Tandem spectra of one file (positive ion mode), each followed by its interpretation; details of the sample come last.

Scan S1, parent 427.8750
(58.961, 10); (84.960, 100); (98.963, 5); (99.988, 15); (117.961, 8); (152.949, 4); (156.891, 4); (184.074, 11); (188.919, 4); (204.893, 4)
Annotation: Reads as inorganic or metal-containing ion. Estimated probability 0.65.

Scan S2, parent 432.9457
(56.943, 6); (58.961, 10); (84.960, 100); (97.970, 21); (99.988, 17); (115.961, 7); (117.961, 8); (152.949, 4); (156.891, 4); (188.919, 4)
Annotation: Reads as inorganic or metal-containing ion. Estimated probability 0.65.

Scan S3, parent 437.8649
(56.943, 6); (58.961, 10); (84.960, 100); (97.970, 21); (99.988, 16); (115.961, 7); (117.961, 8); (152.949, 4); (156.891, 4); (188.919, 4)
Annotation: Reads as inorganic or metal-containing ion. Estimated probability 0.65.

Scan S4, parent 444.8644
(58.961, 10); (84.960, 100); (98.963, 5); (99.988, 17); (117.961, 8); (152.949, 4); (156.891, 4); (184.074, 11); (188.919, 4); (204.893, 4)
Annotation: Reads as inorganic or metal-containing ion. Estimated probability 0.65.

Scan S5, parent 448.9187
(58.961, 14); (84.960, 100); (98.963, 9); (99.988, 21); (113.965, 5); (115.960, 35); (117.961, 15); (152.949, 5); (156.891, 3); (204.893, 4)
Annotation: Reads as inorganic or metal-containing ion. Estimated probability 0.65.

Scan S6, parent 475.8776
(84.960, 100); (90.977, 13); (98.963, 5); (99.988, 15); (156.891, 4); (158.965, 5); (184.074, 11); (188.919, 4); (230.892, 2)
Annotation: Reads as inorganic or metal-containing ion. Estimated probability 0.65.

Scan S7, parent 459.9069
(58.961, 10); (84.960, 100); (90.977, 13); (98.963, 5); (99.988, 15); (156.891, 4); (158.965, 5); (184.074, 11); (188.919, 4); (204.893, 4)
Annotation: Reads as inorganic or metal-containing ion. Estimated probability 0.65.

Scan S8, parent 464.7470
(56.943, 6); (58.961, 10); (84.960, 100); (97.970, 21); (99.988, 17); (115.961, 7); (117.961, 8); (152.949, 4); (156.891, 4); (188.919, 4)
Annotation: Reads as inorganic or metal-containing ion. Estimated probability 0.65.

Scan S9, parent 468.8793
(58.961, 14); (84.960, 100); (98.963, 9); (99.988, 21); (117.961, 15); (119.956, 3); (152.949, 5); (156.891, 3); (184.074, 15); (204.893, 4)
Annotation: Reads as inorganic or metal-containing ion. Estimated probability 0.65.

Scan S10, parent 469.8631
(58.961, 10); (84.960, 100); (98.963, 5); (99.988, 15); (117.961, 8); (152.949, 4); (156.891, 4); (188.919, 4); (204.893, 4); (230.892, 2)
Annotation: Reads as inorganic or metal-containing ion. Estimated probability 0.65.

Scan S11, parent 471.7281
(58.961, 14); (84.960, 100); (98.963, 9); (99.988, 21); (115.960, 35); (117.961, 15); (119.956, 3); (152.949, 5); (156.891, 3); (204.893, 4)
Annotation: Reads as inorganic or metal-containing ion. Estimated probability 0.65.

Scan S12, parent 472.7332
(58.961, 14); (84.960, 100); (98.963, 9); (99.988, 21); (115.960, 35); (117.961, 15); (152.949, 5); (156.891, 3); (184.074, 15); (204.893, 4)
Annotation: Reads as inorganic or metal-containing ion. Estimated probability 0.65.

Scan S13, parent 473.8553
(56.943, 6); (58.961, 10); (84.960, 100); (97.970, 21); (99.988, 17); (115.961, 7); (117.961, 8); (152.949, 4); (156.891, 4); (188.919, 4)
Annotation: Reads as inorganic or metal-containing ion. Estimated probability 0.65.

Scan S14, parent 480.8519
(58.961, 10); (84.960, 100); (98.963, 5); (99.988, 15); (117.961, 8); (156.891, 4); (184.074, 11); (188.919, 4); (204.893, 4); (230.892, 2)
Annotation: Reads as inorganic or metal-containing ion. Estimated probability 0.65.

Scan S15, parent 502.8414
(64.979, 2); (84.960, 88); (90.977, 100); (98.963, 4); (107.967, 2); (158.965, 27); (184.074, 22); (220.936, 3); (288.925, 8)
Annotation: Reads as inorganic or metal-containing ion. Estimated probability 0.65.
